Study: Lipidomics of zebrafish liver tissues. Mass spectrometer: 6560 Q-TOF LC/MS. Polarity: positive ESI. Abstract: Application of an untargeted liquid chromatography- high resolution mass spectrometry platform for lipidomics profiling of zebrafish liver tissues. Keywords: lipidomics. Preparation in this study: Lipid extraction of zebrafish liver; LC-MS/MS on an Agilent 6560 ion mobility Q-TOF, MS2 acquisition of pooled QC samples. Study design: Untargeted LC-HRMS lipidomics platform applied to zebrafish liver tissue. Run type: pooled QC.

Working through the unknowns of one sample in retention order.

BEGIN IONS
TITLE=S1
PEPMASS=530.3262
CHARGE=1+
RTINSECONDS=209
86.0939 12
104.1072 20 C5H14NO+
187.1332 20 C10H19O3+
325.2757 25
340.2349 7
448.1487 8
471.2465 17 C22H41NaO7P+ (C3H9N lost)
493.2981 3
503.2916 6
530.3217 100 precursor
END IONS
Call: Tentatively the lipid LPC 17:1 (C25H50NO7P, [M+Na]+). Estimated probability 0.58.

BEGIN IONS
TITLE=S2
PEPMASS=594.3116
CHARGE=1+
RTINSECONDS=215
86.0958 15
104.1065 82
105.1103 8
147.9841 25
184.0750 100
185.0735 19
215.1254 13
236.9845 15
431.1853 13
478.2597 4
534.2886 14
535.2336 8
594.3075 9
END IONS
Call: Small ions: 104.1065 C5H14NO+, 86.0958 C5H12N+.

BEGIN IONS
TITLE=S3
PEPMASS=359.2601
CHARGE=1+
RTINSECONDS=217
69.0691 4 C5H9+
91.0537 100 C7H7+
136.1107 3
183.1169 3
268.2999 91
END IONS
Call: Tentative composition C23H35O3+. Estimated probability 0.53.

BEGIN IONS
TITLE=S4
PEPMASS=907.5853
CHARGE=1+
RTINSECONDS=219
62.0592 12 C2H8NO+
85.1028 22
282.2719 11
313.2744 24
393.2455 23
436.2804 40 C21H43NO6P+
437.2909 4
454.2921 100
455.2944 7
544.3268 18 C24H51NO10P+
735.4492 16
745.1882 7
848.4379 18
889.5441 11
END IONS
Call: Tentative composition C42H89N2O14P2+. Class: Glycerophospholipids. This ion alone may not settle the call. Estimated probability 0.87.

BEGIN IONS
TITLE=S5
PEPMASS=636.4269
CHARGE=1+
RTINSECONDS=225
86.0945 17
184.0744 100 C12H10NO+
199.0968 6 C10H15O4+
325.1309 6
338.2395 14
419.2586 9
636.4212 43 precursor
END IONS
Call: Tentative composition C32H63NO9P+. Class: Glycerophospholipids. Estimated probability 0.74.
Candidates for C32H63NO9P [M]+, with the chance of each: CCCCCCCCCCCCCCCC(=O)OCCC(COP(=O)(O)OCC[N+](C)(C)C)OC(=O)CCCCCC=O (0.27) | CCCCCC=CCC=CCCCCCCCCCC(=O)OCC(COP(=O)(O)OCC[N+](C)(C)C)OCOCCOC (0.06) | other (0.67)

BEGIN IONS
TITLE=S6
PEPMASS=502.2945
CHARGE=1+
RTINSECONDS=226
96.0891 15
104.1064 26 C5H14NO+
317.2011 5
441.2397 5 C21H39NaO6P+ (C2H7NO lost)
443.2530 28
444.2563 12
459.2462 100 C21H41NaO7P+ (C2H5N lost)
460.2503 10
END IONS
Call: Probably LPE 18:1, C23H46NO7P, as [M+Na]+. Estimated probability 0.75.

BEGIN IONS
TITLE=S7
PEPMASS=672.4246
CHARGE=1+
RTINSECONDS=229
175.1308 3
177.1093 7
197.2261 4 C14H29+
221.1431 2
285.2734 1
469.3241 2
489.3549 4
613.3428 5 C30H55NaO9P+ (C3H9N lost)
655.4911 2
672.4210 100 precursor
END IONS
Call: Tentative composition C33H64NNaO9P+. Estimated probability 0.74.

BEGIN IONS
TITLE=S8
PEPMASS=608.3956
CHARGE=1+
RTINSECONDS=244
89.0602 18 C4H9O2+
162.9552 22
184.0746 90 C12H10NO+
229.1406 15
310.2849 22
374.3053 21
385.3434 5 C27H45O+
506.1034 9
608.3903 100 precursor
END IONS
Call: Tentative composition C30H59NO9P+. Estimated probability 0.74.

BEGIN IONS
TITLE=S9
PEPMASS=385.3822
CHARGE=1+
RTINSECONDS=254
237.1063 15
277.2578 12
324.3265 100 C21H42NO+ (C2H7NO lost)
325.3320 11
385.3827 44 precursor
END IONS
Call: Tentative composition C23H49N2O2+. Estimated probability 0.71.
Candidates for C23H48N2O2 [M+H]+, with the chance of each: CC(C)CCCCCCCCCCCCCCC(=O)NCCC[N+](C)(C)[O-] (0.26) | N,N-dimethyl-3-(octadecanoylamino)propan-1-amine oxide, CCCCCCCCCCCCCCCCCC(=O)NCCC[N+](C)(C)[O-] (0.08) | N-[3-(2-hydroxyethylamino)propyl]octadecanamide, CCCCCCCCCCCCCCCCCC(=O)NCCCNCCO (0.05) | N-[2-(2-hydroxyethylamino)ethyl]nonadecanamide, CCCCCCCCCCCCCCCCCCC(=O)NCCNCCO (0.04) | other (0.57)

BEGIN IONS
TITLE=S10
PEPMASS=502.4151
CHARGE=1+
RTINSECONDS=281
142.0903 13
229.1437 40 C12H21O4+
273.2249 27
313.2735 100 C19H37O3+
314.2754 18
387.1336 16
467.3885 4
468.3770 21
END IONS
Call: Tentative composition C28H56NO6+.

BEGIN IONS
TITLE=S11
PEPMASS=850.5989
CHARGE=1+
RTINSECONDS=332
86.0969 84 C5H12N+
103.0372 26
146.9822 35
177.1137 15
184.0716 61 C9H12O4+•
185.0759 8
185.8241 12
199.1319 53 C11H19O3+
619.1168 25
627.3912 19 C33H58NO8P+•
725.1526 17
791.4610 15
800.1262 27
832.5831 18 C48H83NO8P+ (H2O lost)
833.5812 48
840.5024 11
850.5913 100 precursor
END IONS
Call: Tentatively the lipid PC 40:6;O (C48H84NO9P, [M+H]+). Estimated probability 0.51.

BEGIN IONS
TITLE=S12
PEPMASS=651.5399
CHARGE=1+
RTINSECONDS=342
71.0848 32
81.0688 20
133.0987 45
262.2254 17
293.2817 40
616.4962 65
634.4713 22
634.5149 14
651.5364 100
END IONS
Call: Mass differences fit H2O + NH3 to 616.4962. Small ions: 71.0848 C5H11+.

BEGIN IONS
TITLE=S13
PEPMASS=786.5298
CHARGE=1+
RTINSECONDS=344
81.0674 29
93.0669 17
143.0847 9 C11H11+
184.0737 18 C5H15NO4P+
283.1156 42 C14H19O6+
341.0179 8
361.2731 42 C23H37O3+
502.3023 12
645.4846 100 C36H70O7P+
646.4962 21 C39H69NO4P+
786.5400 11
END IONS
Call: Tentative composition C42H77NO10P+. Estimated probability 0.63.

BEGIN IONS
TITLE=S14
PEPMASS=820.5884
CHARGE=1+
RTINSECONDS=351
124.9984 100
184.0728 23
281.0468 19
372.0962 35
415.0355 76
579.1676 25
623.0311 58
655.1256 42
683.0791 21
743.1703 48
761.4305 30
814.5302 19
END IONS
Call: Tentative composition C47H83NO8P+.

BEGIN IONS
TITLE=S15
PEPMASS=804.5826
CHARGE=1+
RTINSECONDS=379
86.0962 10 C5H12N+
98.9829 6
109.0993 10
184.0727 100 C5H15NO4P+
296.0499 10
429.0966 5
608.9894 21
623.5007 10
649.5174 3
663.5430 13
745.4755 19
746.4787 3
761.4320 8
780.5469 12
END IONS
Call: Ion C43H83NO10P+, likely [M+H]+ of C43H82NO10P; structure open. Class: Glycerophospholipids. Estimated probability 0.77.
Candidates for C43H83NO10P [M]+, with the chance of each: C=CC(=O)OCCCCCCCCCCCCCCCC(=O)OC(COC(=O)CCCCCCCCCCCCCCC)COP(=O)(O)OCC[N+](C)(C)C (0.16) | other (0.84)
